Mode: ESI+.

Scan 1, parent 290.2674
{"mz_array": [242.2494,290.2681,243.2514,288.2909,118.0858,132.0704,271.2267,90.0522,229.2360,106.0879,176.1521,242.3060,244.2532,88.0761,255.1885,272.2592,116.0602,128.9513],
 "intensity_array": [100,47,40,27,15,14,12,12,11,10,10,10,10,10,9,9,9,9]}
Best ion formula, uncertain: C16H36NO3+. Elutes at 5.3 min.

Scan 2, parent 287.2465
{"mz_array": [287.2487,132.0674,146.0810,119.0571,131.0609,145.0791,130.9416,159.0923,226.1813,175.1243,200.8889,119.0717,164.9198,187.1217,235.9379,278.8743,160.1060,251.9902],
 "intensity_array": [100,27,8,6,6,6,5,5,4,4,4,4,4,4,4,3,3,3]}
Candidate ion formulas, none certain: C19H31N2+ (score 0.22, explains 35%). Elutes at 6.1 min.

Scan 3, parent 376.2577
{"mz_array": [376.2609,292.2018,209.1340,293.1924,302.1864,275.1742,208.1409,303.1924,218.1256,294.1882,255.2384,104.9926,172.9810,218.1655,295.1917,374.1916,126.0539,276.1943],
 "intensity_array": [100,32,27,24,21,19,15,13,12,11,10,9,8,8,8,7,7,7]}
Ion C21H34N3O3+, likely [M+H]+ of C21H33N3O3; structure open. Elutes at 6.1 min.

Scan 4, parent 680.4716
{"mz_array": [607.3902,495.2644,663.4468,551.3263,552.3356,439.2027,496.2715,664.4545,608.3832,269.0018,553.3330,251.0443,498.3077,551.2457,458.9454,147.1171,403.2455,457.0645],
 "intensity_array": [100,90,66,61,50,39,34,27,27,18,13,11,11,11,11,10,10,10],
 "ion": ["C38H56O4P+","C30H40O4P+","C42H64O4P+","C34H48O4P+","","C26H32O4P+","","C41H63NO4P+","C37H55NO4P+","","","C12H12O4P+","C30H45NO3P+","","","C11H15+","",""]}
Best ion formula, uncertain: C42H67NO4P+. This scan alone may not settle the call. (p = 0.81). Elutes at 7.5 min.

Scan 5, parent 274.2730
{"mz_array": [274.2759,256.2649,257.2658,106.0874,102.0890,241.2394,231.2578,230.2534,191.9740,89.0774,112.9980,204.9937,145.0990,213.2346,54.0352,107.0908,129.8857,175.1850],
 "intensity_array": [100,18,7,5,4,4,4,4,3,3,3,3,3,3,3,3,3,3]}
Best ion formula, uncertain: C16H36NO2+. Elutes at 5.2 min.

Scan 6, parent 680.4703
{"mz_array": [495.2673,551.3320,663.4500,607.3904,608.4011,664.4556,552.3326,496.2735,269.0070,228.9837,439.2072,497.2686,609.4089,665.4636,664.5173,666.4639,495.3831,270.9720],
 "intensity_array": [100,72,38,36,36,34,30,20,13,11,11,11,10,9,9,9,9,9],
 "ion": ["C30H40O4P+","C34H48O4P+","C42H64O4P+","C38H56O4P+","","C41H63NO4P+","","","","","C26H32O4P+","","C38H58O4P+","","","C41H65NO4P+","",""]}
Best ion formula, uncertain: C42H67NO4P+. This scan alone may not settle the call. (p = 0.78). Elutes at 7.6 min.

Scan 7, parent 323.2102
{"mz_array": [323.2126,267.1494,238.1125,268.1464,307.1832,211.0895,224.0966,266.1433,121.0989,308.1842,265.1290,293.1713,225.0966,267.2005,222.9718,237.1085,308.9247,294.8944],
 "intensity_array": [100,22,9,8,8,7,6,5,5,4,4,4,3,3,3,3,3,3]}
Best ion formula, uncertain: C21H27N2O+. Elutes at 5.3 min.

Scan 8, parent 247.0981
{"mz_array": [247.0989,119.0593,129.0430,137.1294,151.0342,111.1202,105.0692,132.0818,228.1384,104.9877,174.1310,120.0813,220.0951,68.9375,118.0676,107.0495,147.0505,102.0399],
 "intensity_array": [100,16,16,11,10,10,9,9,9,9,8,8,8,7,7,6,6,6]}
Best ion formula, uncertain: C15H11N4+. This scan alone may not settle the call. Elutes at 5.2 min.

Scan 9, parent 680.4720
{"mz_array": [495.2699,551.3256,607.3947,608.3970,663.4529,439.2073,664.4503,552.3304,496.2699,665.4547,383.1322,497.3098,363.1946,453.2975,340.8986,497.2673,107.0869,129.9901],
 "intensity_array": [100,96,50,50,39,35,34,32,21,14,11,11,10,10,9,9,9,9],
 "ion": ["C30H40O4P+","C34H48O4P+","C38H56O4P+","","C42H64O4P+","C26H32O4P+","C41H63NO4P+","","","","","","","","","","C8H11+",""]}
Best ion formula, uncertain: C42H67NO4P+. (p = 0.86). Elutes at 7.6 min.

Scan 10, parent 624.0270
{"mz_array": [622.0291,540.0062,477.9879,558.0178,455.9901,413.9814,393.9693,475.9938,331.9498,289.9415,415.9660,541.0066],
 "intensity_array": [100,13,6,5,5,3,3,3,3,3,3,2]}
Likely inorganic or metal-containing ion. This scan alone may not settle the call. (p = 0.57). Elutes at 7.3 min.

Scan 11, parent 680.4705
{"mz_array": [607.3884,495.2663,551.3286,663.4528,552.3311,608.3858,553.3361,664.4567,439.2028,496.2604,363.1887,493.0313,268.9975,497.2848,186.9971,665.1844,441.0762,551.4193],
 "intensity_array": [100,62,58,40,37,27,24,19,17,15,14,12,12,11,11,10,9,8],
 "ion": ["C38H56O4P+","C30H40O4P+","C34H48O4P+","C42H64O4P+","","C37H55NO4P+","","","C26H32O4P+","C29H39NO4P+","","","","C30H42O4P+","","","",""]}
Best ion formula, uncertain: C42H67NO4P+. (p = 0.63). Elutes at 7.6 min.

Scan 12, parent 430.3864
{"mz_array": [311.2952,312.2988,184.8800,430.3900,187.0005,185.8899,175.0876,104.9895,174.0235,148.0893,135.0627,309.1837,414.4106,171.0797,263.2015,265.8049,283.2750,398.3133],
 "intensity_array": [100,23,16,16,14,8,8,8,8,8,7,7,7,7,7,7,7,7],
 "ion": ["C20H39O2+","","","precursor","","","","","","","","","","","","","",""]}
Best ion formula, uncertain: C25H52NO4+. (p = 0.60). Elutes at 7.3 min.

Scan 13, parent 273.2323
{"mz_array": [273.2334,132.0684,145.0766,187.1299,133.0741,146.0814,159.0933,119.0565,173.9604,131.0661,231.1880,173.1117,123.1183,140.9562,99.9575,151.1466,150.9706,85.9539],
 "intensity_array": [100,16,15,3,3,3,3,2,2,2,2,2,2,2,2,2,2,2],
 "ion": ["precursor","","C9H9N2+","","","","C10H11N2+","","","","C15H23N2+","","C9H15+","","","C11H19+","",""]}
Best ion formula, uncertain: C18H29N2+. This scan alone may not settle the call. (p = 0.72). Elutes at 5.8 min.
Chance of each structure for C18H28N2 [M+H]+: 2-undecyl-1H-benzimidazole, CCCCCCCCCCCc1nc2ccccc2[nH]1, p=32% | something else, p=68%

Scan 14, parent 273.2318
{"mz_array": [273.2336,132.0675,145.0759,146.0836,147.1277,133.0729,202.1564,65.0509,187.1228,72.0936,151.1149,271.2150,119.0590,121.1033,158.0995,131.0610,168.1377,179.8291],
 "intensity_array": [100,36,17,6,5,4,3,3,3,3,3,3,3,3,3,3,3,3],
 "ion": ["precursor","","C9H9N2+","","","","","","C12H15N2+","","","","C7H7N2+","","","C8H7N2+","",""]}
Best ion formula, uncertain: C18H29N2+. Class: Benzimidazoles. (p = 0.58). Elutes at 5.8 min.
Chance of each structure for C18H28N2 [M+H]+: 2-undecyl-1H-benzimidazole, CCCCCCCCCCCc1nc2ccccc2[nH]1, p=38% | something else, p=62%

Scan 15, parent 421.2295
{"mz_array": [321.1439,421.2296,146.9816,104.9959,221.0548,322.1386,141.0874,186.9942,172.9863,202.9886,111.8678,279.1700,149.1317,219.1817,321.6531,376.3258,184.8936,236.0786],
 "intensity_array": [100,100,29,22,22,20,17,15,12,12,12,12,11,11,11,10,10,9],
 "ion": ["C12H27NaO6P+","precursor","C2H5NaO4P+","","","","C6H14NaO2+","","","","","C13H28O4P+","","","","","",""]}
[M+Na]+ of C18H39O7P; best candidate, uncertain: Tri(butoxyethyl)phosphate, CCCCOCCOP(=O)(OCCOCCCC)OCCOCCCC. Class: Organic phosphoric acids and derivatives. (p = 0.61). Elutes at 7.5 min.
Chance of each structure for C18H39O7P [M+Na]+: Tri(butoxyethyl)phosphate, CCCCOCCOP(=O)(OCCOCCCC)OCCOCCCC, p=67% | something else, p=33%

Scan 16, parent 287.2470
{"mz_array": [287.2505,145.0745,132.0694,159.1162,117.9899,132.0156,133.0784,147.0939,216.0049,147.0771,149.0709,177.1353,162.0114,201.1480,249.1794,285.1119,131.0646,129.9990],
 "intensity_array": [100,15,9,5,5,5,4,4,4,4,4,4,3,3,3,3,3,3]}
Candidate ion formulas, none certain: C19H31N2+ (score 0.13, explains 26%). Elutes at 6.1 min.

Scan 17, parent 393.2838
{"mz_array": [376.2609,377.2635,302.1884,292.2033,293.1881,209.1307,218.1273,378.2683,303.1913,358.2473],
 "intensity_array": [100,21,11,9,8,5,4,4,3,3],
 "ion": ["C21H34N3O3+","","","C16H26N3O2+","C16H25N2O3+","","C12H16N3O+","","",""]}
[M+NH4]+ of C21H33N3O3; best candidate, uncertain: CC(C)(C)C(=O)Nc1cc(NC(=O)C(C)(C)C)cc(NC(=O)C(C)(C)C)c1. Class: Benzene and substituted derivatives. (p = 0.67). Elutes at 6.1 min.
Chance of each structure for C21H33N3O3 [M+NH4]+: CC(C)(C)C(=O)Nc1cc(NC(=O)C(C)(C)C)cc(NC(=O)C(C)(C)C)c1, p=67% | N-[3,5-bis(2-methylbutanoylamino)phenyl]-2-methylbutanamide, CCC(C)C(=O)Nc1cc(NC(=O)C(C)CC)cc(NC(=O)C(C)CC)c1, p=5% | something else, p=28%

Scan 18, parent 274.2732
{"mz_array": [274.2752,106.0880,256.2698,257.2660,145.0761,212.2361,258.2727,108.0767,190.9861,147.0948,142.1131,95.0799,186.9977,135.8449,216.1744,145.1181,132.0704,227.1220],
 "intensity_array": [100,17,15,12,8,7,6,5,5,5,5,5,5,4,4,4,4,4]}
Best ion formula, uncertain: C16H36NO2+. Elutes at 5.2 min.

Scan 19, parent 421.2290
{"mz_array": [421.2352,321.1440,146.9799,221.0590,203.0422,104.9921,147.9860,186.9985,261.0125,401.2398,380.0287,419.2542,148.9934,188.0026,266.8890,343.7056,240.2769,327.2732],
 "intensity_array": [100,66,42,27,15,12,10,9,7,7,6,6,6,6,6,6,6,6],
 "ion": ["precursor","C12H27NaO6P+","C2H5NaO4P+","","C6H13NaO4P+","","","","","","","","","","","","",""]}
[M+Na]+ of C18H39O7P; best candidate, uncertain: Tri(butoxyethyl)phosphate, CCCCOCCOP(=O)(OCCOCCCC)OCCOCCCC. Class: Organic phosphoric acids and derivatives. (p = 0.61). Elutes at 7.4 min.
Chance of each structure for C18H39O7P [M+Na]+: Tri(butoxyethyl)phosphate, CCCCOCCOP(=O)(OCCOCCCC)OCCOCCCC, p=67% | something else, p=33%

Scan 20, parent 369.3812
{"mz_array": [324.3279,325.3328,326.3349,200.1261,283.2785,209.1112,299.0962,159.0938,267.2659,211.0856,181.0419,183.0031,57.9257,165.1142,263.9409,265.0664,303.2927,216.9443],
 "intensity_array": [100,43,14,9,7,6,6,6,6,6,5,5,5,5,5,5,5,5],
 "ion": ["C21H42NO+","","","","","","","","C18H35O+","","","","","","","","",""]}
Best ion formula, uncertain: C23H49N2O+. (p = 0.69). Elutes at 7.2 min.
Chance of each structure for C23H48N2O [M+H]+: Stearamidopropyl dimethylamine, CCCCCCCCCCCCCCCCCC(=O)NCCCN(C)C, p=46% | N-[3-(dimethylamino)propyl]-16-methylheptadecanamide, CC(C)CCCCCCCCCCCCCCC(=O)NCCCN(C)C, p=3% | something else, p=51%

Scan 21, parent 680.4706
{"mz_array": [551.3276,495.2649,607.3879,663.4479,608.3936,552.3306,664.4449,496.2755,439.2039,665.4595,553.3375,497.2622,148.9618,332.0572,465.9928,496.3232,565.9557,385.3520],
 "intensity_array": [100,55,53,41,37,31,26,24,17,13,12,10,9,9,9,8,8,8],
 "ion": ["C34H48O4P+","C30H40O4P+","C38H56O4P+","C42H64O4P+","C37H55NO4P+","","C41H63NO4P+","","C26H32O4P+","","C34H50O4P+","","","","","","",""]}
Best ion formula, uncertain: C42H67NO4P+. (p = 0.63). Elutes at 7.6 min.

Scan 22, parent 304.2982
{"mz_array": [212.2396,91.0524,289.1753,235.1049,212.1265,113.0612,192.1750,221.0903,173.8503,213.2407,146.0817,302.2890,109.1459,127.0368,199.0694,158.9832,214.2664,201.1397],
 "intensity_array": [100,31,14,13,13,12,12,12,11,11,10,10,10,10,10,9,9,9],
 "ion": ["C14H30N+","C7H7+","","","","","C13H22N+","","","","","","","","","","",""]}
Best ion formula, uncertain: C21H38N+. (p = 0.90). Elutes at 6.3 min.

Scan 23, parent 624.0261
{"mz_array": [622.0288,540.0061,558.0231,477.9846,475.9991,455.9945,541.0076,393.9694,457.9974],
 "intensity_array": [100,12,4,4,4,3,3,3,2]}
Likely inorganic or metal-containing ion. This scan alone may not settle the call. (p = 0.53). Elutes at 7.3 min.

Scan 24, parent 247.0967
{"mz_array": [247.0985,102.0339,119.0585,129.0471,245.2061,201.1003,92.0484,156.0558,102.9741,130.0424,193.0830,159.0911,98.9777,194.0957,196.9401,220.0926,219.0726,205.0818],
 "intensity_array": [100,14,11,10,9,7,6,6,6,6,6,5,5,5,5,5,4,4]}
Best ion formula, uncertain: C15H11N4+. This scan alone may not settle the call. Elutes at 5.2 min.

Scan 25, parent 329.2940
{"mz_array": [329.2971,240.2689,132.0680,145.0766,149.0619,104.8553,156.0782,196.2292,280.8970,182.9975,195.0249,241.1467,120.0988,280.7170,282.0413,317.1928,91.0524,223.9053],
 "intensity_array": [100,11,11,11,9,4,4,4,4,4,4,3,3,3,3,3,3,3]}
Candidate ion formulas, none certain: C22H37N2+ (score 0.15, explains 32%). Elutes at 7.1 min.

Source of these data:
Instrument: impact
Sample metadata: material: sea surface water; method: injection 20 uL; extract: carbon solid-phase filter
Dataset: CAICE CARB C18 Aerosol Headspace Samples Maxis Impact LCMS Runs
